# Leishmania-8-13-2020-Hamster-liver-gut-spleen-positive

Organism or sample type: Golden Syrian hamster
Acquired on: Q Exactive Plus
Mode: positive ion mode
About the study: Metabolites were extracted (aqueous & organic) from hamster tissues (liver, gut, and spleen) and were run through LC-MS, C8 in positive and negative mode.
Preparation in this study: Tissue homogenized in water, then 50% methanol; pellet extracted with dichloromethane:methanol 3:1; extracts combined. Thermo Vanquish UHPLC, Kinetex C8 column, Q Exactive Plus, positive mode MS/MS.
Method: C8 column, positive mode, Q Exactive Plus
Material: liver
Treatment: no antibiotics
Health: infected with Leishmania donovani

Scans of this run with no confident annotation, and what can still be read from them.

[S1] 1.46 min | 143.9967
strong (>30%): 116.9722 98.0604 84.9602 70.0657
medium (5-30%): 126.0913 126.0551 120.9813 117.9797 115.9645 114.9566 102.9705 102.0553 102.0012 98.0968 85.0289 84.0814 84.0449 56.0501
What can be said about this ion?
Reads as calcium adduct ion (CaC4H5N2Na+). This scan alone may not settle the call. Confidence 0.77.

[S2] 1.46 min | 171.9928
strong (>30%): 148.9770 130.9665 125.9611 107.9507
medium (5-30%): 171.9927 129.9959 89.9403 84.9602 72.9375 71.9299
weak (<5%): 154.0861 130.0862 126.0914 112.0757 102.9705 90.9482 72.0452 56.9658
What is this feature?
Likely inorganic or metal-containing ion. Confidence 0.80.

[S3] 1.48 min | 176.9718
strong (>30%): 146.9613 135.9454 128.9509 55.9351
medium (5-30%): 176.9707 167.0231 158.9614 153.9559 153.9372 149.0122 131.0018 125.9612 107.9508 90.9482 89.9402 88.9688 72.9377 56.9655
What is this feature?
Likely inorganic or metal-containing ion. Confidence 0.80.

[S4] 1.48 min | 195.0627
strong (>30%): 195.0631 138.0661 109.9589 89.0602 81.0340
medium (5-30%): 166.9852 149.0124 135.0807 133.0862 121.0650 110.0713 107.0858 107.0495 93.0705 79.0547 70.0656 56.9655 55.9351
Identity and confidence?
Fragments with one fitting formula: 138.0661 C6H8N3O+, 93.0705 C7H9+, 89.0602 C4H9O2+, 81.0340 C5H5O+, 79.0547 C6H7+. No formula scored well. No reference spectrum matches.

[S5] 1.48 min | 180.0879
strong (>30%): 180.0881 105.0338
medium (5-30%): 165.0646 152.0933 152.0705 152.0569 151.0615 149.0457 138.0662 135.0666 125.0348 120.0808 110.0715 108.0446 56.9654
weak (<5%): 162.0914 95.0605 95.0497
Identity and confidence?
The ion is C7H10N5O+. This scan alone may not settle the call.

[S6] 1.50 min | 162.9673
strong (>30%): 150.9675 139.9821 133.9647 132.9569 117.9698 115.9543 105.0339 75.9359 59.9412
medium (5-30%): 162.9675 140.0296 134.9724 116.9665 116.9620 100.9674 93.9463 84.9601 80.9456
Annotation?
Likely inorganic or metal-containing ion. Confidence 0.80.

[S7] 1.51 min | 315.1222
strong (>30%): 149.0597 [C9H9O2+ from *CCOC(=O)c1ccccc1] 105.0338 [C7H5O+ benzoyl]
medium (5-30%): 95.0495 [C6H7O+] 70.0657
weak (<5%): 172.9516 172.0856 152.0565 133.8922 86.0965 72.0815 56.9507
What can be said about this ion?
[M+H]+ of C18H18O5, probably Diethylene glycol dibenzoate, O=C(OCCOCCOC(=O)c1ccccc1)c1ccccc1. Confidence 0.87.
Structure candidates for C18H18O5 [M+H]+, most likely first: Diethylene glycol dibenzoate, O=C(OCCOCCOC(=O)c1ccccc1)c1ccccc1 0.87 | none of these 0.13

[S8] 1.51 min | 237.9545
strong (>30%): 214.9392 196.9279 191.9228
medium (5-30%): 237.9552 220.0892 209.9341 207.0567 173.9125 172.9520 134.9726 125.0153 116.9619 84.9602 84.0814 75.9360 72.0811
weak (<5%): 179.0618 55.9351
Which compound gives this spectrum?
Likely inorganic or metal-containing ion. Confidence 0.80.

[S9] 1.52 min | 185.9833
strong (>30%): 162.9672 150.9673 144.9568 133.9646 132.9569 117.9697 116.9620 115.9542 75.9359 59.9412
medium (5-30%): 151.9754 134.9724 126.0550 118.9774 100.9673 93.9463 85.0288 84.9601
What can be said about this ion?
Likely inorganic or metal-containing ion. Confidence 0.80.

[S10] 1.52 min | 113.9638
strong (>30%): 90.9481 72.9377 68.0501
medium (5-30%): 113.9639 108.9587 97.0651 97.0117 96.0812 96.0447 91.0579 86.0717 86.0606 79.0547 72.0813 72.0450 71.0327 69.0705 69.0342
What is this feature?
Reads as iron adduct ion (FeC2H4NO+). Confidence 0.97.

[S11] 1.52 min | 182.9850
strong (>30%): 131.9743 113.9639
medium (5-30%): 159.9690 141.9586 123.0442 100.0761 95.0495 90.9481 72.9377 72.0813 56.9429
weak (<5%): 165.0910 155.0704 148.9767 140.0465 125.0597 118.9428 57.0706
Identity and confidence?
Likely inorganic or metal-containing ion. Confidence 0.80.

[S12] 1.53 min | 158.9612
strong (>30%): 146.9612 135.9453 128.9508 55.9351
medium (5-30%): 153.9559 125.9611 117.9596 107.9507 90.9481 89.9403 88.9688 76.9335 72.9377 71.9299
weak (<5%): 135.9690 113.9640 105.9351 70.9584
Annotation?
Likely inorganic or metal-containing ion. Confidence 0.80.

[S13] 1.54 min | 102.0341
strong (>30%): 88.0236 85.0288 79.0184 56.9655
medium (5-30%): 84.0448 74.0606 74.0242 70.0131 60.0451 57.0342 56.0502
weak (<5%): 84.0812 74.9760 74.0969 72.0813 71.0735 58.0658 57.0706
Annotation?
No formula scored well. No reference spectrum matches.

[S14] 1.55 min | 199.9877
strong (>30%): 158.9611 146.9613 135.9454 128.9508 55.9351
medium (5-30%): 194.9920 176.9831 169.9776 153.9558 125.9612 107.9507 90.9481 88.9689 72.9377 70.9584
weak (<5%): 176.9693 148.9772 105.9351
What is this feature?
Likely inorganic or metal-containing ion. Confidence 0.80.

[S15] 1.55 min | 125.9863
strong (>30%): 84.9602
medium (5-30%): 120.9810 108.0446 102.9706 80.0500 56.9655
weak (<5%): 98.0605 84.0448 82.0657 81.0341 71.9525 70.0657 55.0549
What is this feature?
Reads as calcium adduct ion (CaC3H4NO2+). Confidence 0.65.

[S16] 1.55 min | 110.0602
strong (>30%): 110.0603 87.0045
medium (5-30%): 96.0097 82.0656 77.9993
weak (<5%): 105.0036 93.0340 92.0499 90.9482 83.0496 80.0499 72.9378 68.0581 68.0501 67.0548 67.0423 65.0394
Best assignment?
Ion formula probably C6H8NO+.

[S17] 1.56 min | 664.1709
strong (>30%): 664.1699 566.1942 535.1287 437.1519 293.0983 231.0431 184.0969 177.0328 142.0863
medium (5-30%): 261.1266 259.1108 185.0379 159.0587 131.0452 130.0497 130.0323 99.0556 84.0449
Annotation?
Fragments with one fitting formula: 130.0497 C5H8NO3+, 99.0556 C4H7N2O+, 84.0449 C4H6NO+. No formula scored well. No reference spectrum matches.

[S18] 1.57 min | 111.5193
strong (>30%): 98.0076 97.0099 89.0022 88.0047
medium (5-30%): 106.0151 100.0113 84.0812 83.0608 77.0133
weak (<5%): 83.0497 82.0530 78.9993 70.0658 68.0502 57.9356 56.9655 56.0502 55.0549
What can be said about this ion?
No formula scored well. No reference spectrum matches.

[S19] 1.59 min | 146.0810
strong (>30%): 146.0809 [precursor] 128.0709 [C6H10NO2+] 118.0653 100.0761 [C5H10NO+] 100.0478 86.0604 [C4H8NO+] 81.0340 [C5H5O+] 72.0814 [C4H10N+]
medium (5-30%): 128.0421 118.9673 112.1124 111.0444 [C6H7O2+] 110.0602 [C6H8NO+] 99.0444 [C5H7O2+] 86.0970 84.0447 [C4H6NO+] 83.0496 [C5H7O+] 82.0656 [C5H8N+]
What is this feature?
Ion formula probably C6H12NO3+. Confidence 0.75.

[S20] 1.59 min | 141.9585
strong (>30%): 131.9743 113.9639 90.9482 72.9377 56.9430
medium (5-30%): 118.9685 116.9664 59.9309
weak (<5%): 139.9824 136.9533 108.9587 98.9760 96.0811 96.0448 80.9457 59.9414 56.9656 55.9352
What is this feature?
Likely inorganic or metal-containing ion. Confidence 0.80.

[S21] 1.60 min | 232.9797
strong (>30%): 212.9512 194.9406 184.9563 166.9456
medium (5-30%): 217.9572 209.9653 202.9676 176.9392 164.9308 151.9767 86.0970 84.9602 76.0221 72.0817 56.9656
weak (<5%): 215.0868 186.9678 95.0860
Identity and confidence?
Likely inorganic or metal-containing ion. Confidence 0.80.

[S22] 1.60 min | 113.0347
strong (>30%): 113.0347 [precursor] 70.0293 [C3H4NO+]
medium (5-30%): 96.0084 [C4H2NO2+]
weak (<5%): 99.0063 96.0446 95.0495 95.0244 [C4H3N2O+] 90.0011 85.0654 71.0497 70.0658 69.0341 68.0501 67.0548 67.0184 57.0341
What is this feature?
[M+H]+ of C4H4N2O2, probably Uracil, O=c1cc[nH]c(=O)[nH]1. Confidence 0.80.
Structure candidates for C4H4N2O2 [M+H]+, most likely first: Uracil, O=c1cc[nH]c(=O)[nH]1 0.80 | none of these 0.20

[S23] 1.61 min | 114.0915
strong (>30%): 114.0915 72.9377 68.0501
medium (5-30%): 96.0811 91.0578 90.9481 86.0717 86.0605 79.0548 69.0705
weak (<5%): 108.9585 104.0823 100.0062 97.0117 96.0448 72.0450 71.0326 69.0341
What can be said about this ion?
Likely formula C6H11NO ([M+H]+, ion C6H12NO+).

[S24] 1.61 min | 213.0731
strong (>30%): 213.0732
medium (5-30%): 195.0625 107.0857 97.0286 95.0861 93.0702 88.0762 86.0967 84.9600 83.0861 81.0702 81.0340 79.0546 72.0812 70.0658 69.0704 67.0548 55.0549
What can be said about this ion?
Neutral losses: H2O to 195.0625. Fragments with one fitting formula: 83.0861 C6H11+, 81.0702 C6H9+, 69.0704 C5H9+, 67.0548 C5H7+, 55.0549 C4H7+. Tentative formulas, best first: C6H17N2O2S2+ 0.34. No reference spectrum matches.

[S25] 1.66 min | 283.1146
strong (>30%): 283.1145 [precursor] 130.0500 84.0449 69.0705 [C5H9+]
medium (5-30%): 261.1268 259.8943 247.2425 208.8828 151.0612 [C5H11O5+] 135.1169 [C10H15+] 97.1014 [C7H13+] 95.0858 [C7H11+] 83.0860 [C6H11+] 81.0705 [C6H9+] 71.0862 [C5H11+] 67.0548 [C5H7+] 57.0706 [C4H9+] 55.0550 [C4H7+]
Best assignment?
Ion formula probably C12H20NaO6+. The call may need more than this one scan. Confidence 0.70.
